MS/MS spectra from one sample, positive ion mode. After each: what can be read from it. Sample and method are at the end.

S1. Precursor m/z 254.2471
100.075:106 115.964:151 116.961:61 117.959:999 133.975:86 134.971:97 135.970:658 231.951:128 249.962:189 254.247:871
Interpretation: Composition C16H32NO+; not identified further. Another ion of the same compound would help confirm this. Much of the strong signal is not assigned to this ion. RT = 7.6 min

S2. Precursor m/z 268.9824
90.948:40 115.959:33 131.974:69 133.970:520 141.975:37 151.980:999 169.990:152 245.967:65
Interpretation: Reads as inorganic or metal-containing ion. RT = 8.4 min

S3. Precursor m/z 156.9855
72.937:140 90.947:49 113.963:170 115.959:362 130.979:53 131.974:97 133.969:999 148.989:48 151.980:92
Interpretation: Reads as inorganic or metal-containing ion. RT = 8.3 min

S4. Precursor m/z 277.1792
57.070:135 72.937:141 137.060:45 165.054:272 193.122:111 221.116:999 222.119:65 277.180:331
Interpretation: C17H25O3+; most likely C17H24O3 as [M+H]+. No structure assigned. RT = 8.3 min.
Peak formulas, by exact mass: 277.180 C17H25O3+ precursor; 221.116 C13H17O3+ (C4H8 lost); 193.122 C12H17O2+ (C5H8O lost); 165.054 C9H9O3+; 137.060 C8H9O2+; 57.070 C4H9+

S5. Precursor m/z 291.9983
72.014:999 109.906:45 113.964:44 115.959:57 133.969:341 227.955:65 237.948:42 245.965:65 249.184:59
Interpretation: Reads as inorganic or metal-containing ion. RT = 7.5 min

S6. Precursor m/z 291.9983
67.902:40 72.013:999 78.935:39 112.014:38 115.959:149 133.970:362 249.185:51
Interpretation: Reads as inorganic or metal-containing ion. RT = 7.1 min

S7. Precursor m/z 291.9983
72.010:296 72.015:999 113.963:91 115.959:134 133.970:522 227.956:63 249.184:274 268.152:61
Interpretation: Reads as inorganic or metal-containing ion. RT = 8.3 min

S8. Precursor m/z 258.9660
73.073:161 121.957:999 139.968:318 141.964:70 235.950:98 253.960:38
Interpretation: Reads as inorganic or metal-containing ion. RT = 8.4 min

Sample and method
Mass spectrometer: Q Exactive Plus
Sample: run type: standard
Data set: Staphylococcus aureus lipopeptides
Repository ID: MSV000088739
